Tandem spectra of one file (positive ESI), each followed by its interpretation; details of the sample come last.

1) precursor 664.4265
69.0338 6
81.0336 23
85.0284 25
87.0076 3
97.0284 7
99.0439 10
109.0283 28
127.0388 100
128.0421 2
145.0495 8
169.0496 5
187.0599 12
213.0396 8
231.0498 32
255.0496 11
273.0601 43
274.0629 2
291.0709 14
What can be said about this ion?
Best ion formula, uncertain: C33H62NO12+. (p = 0.55). tR 7.7 min.
Peak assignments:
69.0338: C4H5O+
81.0336: C5H5O+
85.0284: C4H5O2+
97.0284: C5H5O2+
99.0439: C5H7O2+
109.0283: C6H5O2+
127.0388: C6H7O3+
145.0495: C6H9O4+
169.0496: C8H9O4+
187.0599: C8H11O5+
213.0396: C9H9O6+
231.0498: C9H11O7+
255.0496: C11H11O7+
273.0601: C11H13O8+
291.0709: C11H15O9+

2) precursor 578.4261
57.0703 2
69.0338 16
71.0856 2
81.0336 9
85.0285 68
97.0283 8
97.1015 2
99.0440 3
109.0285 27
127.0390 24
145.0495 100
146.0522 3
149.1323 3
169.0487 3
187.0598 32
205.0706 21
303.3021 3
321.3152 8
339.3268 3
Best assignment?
Fragments with one fitting formula: 145.0495 C6H9O4+, 127.0390 C6H7O3+, 109.0285 C6H5O2+, 97.0283 C5H5O2+, 85.0285 C4H5O2+, 81.0336 C5H5O+, 69.0338 C4H5O+. tR 7.8 min.

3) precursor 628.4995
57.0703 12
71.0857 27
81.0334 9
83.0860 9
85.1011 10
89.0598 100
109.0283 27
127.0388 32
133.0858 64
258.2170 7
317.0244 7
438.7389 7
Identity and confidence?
C32H70NO10+; most likely C32H66O10 as [M+NH4]+. No structure assigned. (p = 0.73). tR 7.8 min.
Peak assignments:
57.0703: C4H9+
71.0857: C5H11+
81.0334: C5H5O+
83.0860: C6H11+
85.1011: C6H13+
89.0598: C4H9O2+
109.0283: C6H5O2+
127.0388: C6H7O3+
133.0858: C6H13O3+
Chance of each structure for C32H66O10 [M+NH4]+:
CCCCCCCCCCCCCCOCCOCCOCCOCCOCCOCCOCCOCCOCCO 0.39
other 0.61

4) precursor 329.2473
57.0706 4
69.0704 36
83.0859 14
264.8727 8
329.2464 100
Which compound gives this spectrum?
[M+H]+ of C22H32O2; best candidate, uncertain: Totarol Acetate, CC(=O)Oc1ccc2c(c1C(C)C)CCC1C(C)(C)CCCC21C. (p = 0.58). tR 8.5 min.
Peak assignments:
57.0706: C4H9+
69.0704: C5H9+
83.0859: C6H11+
329.2464: precursor
Chance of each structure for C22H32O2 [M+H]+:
Totarol Acetate, CC(=O)Oc1ccc2c(c1C(C)C)CCC1C(C)(C)CCCC21C 0.58
other 0.42

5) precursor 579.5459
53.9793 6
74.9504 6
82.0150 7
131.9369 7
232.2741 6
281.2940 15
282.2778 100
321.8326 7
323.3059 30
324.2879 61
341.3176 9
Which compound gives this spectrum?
C36H71N2O3+; most likely C36H70N2O3 as [M+H]+. No structure assigned. tR 9.8 min.

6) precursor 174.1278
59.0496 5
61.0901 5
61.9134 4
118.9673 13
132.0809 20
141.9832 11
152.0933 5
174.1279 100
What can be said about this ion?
Ion formula C12H16N+; adduct and structure open. A better scan would help confirm this. tR 10.1 min.

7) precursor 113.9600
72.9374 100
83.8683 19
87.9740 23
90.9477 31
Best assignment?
Likely inorganic or metal-containing ion. (p = 0.65). tR 10.6 min.

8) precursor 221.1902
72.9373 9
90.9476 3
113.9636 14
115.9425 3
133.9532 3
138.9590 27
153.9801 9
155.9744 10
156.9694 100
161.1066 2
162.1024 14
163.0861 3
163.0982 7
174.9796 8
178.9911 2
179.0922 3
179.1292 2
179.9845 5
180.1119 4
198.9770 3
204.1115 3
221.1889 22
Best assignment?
Likely inorganic or metal-containing ion. (p = 0.80). tR 11.8 min.

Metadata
Source given for the study: C57BL/6N
Acquired on: Q Exactive
Preparation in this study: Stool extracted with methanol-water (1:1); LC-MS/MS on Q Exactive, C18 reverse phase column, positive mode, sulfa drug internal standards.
Extract: methanol-water (1:1)
Method: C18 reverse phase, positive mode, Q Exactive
Latitude and longitude as deposited: 42.06 N, 87.67 W
Material: rodent bedding
Time: necropsy
Project: ONR Primary - Stool
Tags: sleep, GNPS, ONR, Stool, Metabolomics
